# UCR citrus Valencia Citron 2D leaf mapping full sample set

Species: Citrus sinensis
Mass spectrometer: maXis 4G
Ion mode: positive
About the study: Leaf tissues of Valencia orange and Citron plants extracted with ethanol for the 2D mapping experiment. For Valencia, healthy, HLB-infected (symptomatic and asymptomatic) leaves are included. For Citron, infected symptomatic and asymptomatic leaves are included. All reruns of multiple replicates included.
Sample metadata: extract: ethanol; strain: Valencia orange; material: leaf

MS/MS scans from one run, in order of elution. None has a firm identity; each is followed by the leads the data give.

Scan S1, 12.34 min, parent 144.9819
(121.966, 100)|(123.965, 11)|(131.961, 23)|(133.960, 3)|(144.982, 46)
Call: Reads as inorganic or metal-containing ion.

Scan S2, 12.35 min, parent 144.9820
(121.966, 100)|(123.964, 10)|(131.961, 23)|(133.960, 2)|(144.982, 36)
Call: Reads as inorganic or metal-containing ion.

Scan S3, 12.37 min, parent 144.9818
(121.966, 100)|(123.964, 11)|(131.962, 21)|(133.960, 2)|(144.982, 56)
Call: Reads as inorganic or metal-containing ion.

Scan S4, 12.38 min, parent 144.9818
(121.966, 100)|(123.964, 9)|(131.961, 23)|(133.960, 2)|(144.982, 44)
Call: Reads as inorganic or metal-containing ion.

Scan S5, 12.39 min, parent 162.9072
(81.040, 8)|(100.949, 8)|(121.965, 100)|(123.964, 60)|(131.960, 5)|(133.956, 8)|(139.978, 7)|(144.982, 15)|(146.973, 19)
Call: Reads as inorganic or metal-containing ion.

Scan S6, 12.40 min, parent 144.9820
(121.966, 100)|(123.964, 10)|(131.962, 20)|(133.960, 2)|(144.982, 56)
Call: Reads as inorganic or metal-containing ion.

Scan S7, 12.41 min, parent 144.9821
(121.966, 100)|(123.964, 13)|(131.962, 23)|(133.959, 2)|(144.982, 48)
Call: Reads as inorganic or metal-containing ion.

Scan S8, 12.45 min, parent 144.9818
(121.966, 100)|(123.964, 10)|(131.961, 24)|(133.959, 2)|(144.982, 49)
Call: Reads as inorganic or metal-containing ion.
